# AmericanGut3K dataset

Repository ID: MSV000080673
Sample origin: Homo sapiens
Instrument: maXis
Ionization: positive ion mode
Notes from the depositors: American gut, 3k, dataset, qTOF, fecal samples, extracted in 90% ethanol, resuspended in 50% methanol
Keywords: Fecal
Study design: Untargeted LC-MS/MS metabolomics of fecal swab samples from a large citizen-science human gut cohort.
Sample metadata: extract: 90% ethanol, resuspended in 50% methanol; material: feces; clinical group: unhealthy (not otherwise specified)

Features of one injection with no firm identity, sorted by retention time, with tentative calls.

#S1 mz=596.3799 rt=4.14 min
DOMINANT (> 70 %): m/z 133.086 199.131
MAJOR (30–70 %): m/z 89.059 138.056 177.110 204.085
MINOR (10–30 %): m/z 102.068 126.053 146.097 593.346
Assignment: Tentative composition C32H54NO9+. This scan alone may not settle the call. Confidence 0.70.
Structure candidates for C32H53NO9 [M+H]+, most likely first: CC(=O)NC1C(OC2CCC3(C)C(C2)CC(O)C2C3CCC3(C)C(C(C)CCC(=O)O)CCC23)OC(CO)C(O)C1O (19%); CC(=O)NC1C(OC2CCC3(C)C(CCC4C3CC(O)C3(C)C(C(C)CCC(=O)O)CCC43)C2)OC(CO)C(O)C1O (8%); CC(=O)NC1C(OC2CCC3(C)C(C2)C(O)CC2C4CCC(C(C)CCC(=O)O)C4(C)CCC23)OC(CO)C(O)C1O (7%); CC(=O)NC1C(OC2CC3CC(O)CCC3(C)C3CCC4(C)C(C(C)CCC(=O)O)CCC4C23)OC(CO)C(O)C1O (5%); CC(=O)NC1C(OC2CC3C4CCC(C(C)CCC(=O)O)C4(C)CCC3C3(C)CCC(O)CC23)OC(CO)C(O)C1O (4%); something else (57%)
Annotated peaks: 126.053 C6H8NO2+; 146.097 C10H12N+; 199.131 C11H19O3+; 204.085 C8H14NO5+

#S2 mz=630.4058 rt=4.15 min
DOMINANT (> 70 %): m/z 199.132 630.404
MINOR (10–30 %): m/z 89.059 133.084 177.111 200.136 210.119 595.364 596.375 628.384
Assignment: Ion C29H60NO13+, likely [M+NH4]+ of C29H56O13; structure open. This scan alone may not settle the call. Confidence 0.78.
Annotated peaks: 89.059 C4H9O2+; 177.111 C8H17O4+; 199.132 C11H19O3+; 595.364 C29H55O12+ loss of H2O + NH3; 630.404 precursor

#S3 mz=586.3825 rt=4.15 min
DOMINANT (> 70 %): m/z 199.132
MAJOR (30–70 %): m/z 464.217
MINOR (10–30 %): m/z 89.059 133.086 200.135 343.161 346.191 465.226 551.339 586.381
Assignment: Tentative composition C27H56NO12+. This scan alone may not settle the call. Confidence 0.75.
Annotated peaks: 89.059 C4H9O2+; 133.086 C6H13O3+; 199.132 C11H19O3+; 343.161 C13H27O10+; 551.339 C27H51O11+ loss of H2O + NH3; 586.381 precursor

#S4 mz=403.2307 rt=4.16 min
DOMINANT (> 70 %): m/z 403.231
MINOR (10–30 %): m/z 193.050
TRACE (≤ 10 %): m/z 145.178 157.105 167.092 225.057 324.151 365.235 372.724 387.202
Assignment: Tentative composition C24H35O3S+. This scan alone may not settle the call.

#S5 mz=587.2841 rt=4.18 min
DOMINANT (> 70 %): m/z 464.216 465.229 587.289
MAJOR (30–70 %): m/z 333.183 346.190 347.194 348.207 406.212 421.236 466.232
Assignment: Tentative composition C33H39N4O6+. Confidence 0.57.
Structure candidates for C33H38N4O6 [M+H]+, most likely first: C=CC1=C(C)C(Cc2[nH]c(C=c3[nH]c(=CC4=NC(=O)C(C)C4=CC)c(C)c3CCC(=O)O)c(CCC(=O)O)c2C)NC1=O (38%); Phycourobilin, C=CC1=C(C)C(CC2=NC(=Cc3[nH]c(CC4NC(=O)C(C)=C4C=C)c(C)c3CCC(=O)O)C(CCC(=O)O)=C2C)NC1=O (3%); something else (59%)
Annotated peaks: 333.183 C23H25O2+; 346.190 C22H24N3O+; 348.207 C22H26N3O+; 464.216 C26H30N3O5+

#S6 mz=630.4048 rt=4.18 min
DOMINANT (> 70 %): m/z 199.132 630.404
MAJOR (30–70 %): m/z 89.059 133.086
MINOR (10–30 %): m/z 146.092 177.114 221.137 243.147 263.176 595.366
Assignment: Ion C29H60NO13+, likely [M+NH4]+ of C29H56O13; structure open. This scan alone may not settle the call. Confidence 0.77.
Annotated peaks: 89.059 C4H9O2+; 133.086 C6H13O3+; 199.132 C11H19O3+; 221.137 C10H21O5+; 595.366 C29H55O12+ loss of H2O + NH3; 630.404 precursor

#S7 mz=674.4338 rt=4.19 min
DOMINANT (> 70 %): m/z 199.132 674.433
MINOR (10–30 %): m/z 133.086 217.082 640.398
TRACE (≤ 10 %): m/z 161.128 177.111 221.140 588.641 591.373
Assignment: Ion C31H64NO14+, likely [M+NH4]+ of C31H60O14; structure open. This scan alone may not settle the call. Confidence 0.71.
Annotated peaks: 133.086 C6H13O3+; 177.111 C8H17O4+; 199.132 C11H19O3+; 591.373 C30H55O11+ loss of CH9NO3; 674.433 precursor

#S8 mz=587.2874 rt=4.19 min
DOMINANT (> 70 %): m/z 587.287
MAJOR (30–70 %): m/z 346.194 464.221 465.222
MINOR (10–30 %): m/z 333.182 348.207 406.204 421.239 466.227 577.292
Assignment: Ion C33H39N4O6+, likely [M+H]+ of C33H38N4O6; structure open. This scan alone may not settle the call. Confidence 0.83.
Structure candidates for C33H38N4O6 [M+H]+, most likely first: C=CC1=C(C)C(Cc2[nH]c(C=c3[nH]c(=CC4=NC(=O)C(C)C4=CC)c(C)c3CCC(=O)O)c(CCC(=O)O)c2C)NC1=O (38%); something else (62%)
Annotated peaks: 346.194 C15H28N3O6+; 348.207 C22H26N3O+; 464.221 C31H30NO3+; 465.222 C28H33O6+; 587.287 precursor

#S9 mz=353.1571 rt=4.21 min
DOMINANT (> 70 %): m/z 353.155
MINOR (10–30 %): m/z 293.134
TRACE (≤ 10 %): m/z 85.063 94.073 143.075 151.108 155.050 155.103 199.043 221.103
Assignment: Tentative composition C16H26NaO7+.

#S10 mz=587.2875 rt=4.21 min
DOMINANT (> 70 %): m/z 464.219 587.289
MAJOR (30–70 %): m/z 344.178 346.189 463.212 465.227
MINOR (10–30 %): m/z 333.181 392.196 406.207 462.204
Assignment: Ion C33H39N4O6+, likely [M+H]+ of C33H38N4O6; structure open. Likely class: Tetrapyrroles and derivatives. This scan alone may not settle the call. Confidence 0.87.
Structure candidates for C33H38N4O6 [M+H]+, most likely first: C=CC1=C(C)C(Cc2[nH]c(C=c3[nH]c(=CC4=NC(=O)C(C)C4=CC)c(C)c3CCC(=O)O)c(CCC(=O)O)c2C)NC1=O (37%); something else (63%)
Annotated peaks: 344.178 C15H26N3O6+; 346.189 C22H24N3O+; 392.196 C23H26N3O3+; 587.289 precursor

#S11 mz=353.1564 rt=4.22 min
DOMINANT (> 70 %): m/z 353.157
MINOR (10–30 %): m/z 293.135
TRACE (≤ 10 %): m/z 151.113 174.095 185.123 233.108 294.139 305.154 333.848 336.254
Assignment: Tentative composition C16H26NaO7+.

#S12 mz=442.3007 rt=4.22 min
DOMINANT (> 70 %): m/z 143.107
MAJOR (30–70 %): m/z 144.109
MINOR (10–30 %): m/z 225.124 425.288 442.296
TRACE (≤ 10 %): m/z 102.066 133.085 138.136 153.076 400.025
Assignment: Ion formula C20H44NO9+; adduct and structure open. This scan alone may not settle the call.

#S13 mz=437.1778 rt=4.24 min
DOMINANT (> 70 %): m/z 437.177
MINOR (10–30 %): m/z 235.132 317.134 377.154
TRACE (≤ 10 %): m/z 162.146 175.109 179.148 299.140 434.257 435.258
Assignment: Tentative composition C20H30NaO9+. Confidence 0.80.
Annotated peaks: 175.109 C10H16NaO+; 235.132 C14H19O3+; 317.134 C16H22NaO5+; 377.154 C18H26NaO7+ loss of C2H4O2; 437.177 precursor

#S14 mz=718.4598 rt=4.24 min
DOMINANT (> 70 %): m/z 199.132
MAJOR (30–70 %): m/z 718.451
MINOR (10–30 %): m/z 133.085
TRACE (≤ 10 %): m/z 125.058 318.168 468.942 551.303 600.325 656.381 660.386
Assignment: Tentative composition C33H68NO15+. This scan alone may not settle the call. Confidence 0.80.
Annotated peaks: 125.058 C7H9O2+; 133.085 C6H13O3+; 199.132 C11H19O3+; 318.168 C18H24NO4+; 656.381 C30H58NO14+ loss of C3H10O; 718.451 precursor

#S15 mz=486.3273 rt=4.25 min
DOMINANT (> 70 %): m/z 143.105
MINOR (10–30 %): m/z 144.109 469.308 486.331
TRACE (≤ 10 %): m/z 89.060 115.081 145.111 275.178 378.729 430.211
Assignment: Tentative composition C22H48NO10+. This ion alone may not settle the call. Confidence 0.88.
Annotated peaks: 143.105 C8H15O2+; 486.331 precursor

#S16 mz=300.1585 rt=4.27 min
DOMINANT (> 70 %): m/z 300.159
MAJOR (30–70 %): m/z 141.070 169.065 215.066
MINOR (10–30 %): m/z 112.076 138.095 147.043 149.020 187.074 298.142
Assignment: Ion C18H22NO3+, likely [M+H]+ of C18H21NO3; structure open.

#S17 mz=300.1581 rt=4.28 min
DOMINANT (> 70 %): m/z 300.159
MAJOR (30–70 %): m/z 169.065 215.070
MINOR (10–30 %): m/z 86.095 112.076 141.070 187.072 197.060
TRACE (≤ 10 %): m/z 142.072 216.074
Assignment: Tentatively O=C(C=CC=CC=Cc1ccc(O)c(O)c1)N1CCCCC1 (C18H21NO3, [M+H]+). Confidence 0.63.
Structure candidates for C18H21NO3 [M+H]+, most likely first: O=C(C=CC=CC=Cc1ccc(O)c(O)c1)N1CCCCC1 (63%); something else (37%)
Annotated peaks: 86.095 C5H12N+; 112.076 C6H10NO+; 141.070 C11H9+; 169.065 C12H9O+; 197.060 C13H9O2+; 215.070 C13H11O3+ loss of C5H11N; 300.159 precursor

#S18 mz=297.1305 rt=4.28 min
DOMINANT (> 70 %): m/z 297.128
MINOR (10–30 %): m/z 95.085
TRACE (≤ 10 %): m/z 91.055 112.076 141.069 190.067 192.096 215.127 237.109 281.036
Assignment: Losses from the precursor: C2H4O2 to 237.109. By mass alone: 141.069 C11H9+, 112.076 C6H10NO+, 91.055 C7H7+.

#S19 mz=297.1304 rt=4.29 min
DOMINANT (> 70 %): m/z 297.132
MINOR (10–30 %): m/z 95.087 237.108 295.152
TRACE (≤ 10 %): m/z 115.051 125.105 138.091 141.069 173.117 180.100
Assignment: Losses from the precursor: C2H4O2 to 237.108. By mass alone: 141.069 C11H9+.

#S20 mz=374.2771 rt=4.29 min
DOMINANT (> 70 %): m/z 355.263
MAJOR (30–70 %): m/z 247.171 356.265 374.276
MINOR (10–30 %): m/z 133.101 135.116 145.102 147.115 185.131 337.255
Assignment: By mass alone: 133.101 C10H13+.

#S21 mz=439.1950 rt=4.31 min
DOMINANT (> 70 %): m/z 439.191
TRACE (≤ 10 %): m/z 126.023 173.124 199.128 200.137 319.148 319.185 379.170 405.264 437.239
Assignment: Tentative composition C20H32NaO9+. This scan alone may not settle the call.

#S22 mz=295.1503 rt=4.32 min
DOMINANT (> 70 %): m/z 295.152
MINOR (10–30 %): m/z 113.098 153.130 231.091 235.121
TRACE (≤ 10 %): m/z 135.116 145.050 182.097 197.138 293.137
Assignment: No confident match or formula.

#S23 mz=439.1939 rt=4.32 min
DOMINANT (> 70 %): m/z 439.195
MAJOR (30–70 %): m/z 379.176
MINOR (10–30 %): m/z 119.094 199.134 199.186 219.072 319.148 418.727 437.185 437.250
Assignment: Tentative composition C20H32NaO9+. This scan alone may not settle the call.

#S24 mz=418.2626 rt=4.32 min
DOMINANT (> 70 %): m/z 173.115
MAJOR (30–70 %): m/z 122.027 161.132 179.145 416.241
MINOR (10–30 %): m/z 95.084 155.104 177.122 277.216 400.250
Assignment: Losses from the precursor: H2O to 400.250. By mass alone: 161.132 C12H17+.

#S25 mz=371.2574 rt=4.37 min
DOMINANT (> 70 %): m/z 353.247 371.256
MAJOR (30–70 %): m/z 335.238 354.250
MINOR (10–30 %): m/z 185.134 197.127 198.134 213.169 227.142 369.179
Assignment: Ion formula C24H35O3+; adduct and structure open. This scan alone may not settle the call.

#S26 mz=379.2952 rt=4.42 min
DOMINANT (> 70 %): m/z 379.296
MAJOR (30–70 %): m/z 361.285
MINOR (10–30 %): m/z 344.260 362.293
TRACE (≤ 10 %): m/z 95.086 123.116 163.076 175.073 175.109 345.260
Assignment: Tentative composition C22H39N2O3+. Confidence 0.53.
Annotated peaks: 95.086 C7H11+; 123.116 C9H15+; 361.285 C22H37N2O2+ loss of H2O; 379.296 precursor

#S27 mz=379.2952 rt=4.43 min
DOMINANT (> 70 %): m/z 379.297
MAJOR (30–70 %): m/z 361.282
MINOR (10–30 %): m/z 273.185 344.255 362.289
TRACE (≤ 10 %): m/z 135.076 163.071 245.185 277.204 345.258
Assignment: Tentative composition C22H39N2O3+. Confidence 0.55.
Annotated peaks: 135.076 C4H11N2O3+; 245.185 C12H25N2O3+; 344.255 C22H34NO2+ loss of H2O + NH3; 361.282 C22H37N2O2+ loss of H2O; 379.297 precursor

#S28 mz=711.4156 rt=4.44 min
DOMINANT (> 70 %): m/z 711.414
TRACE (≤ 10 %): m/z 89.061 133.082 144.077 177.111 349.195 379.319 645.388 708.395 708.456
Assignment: Tentative composition C32H64NaO15+. This ion alone may not settle the call.

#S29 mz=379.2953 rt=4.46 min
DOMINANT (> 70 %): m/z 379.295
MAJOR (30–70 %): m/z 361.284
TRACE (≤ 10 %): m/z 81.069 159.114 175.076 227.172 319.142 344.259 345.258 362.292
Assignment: Tentative composition C22H39N2O3+. This scan alone may not settle the call. Confidence 0.82.
Annotated peaks: 81.069 C6H9+; 175.076 C11H11O2+; 344.259 C22H34NO2+ loss of H2O + NH3; 361.284 C22H37N2O2+ loss of H2O; 379.295 precursor

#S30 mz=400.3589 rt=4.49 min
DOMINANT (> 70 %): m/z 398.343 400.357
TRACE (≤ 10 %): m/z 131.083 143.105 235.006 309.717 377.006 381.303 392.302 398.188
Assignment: Ion formula C27H46NO+; adduct and structure open. This scan alone may not settle the call.
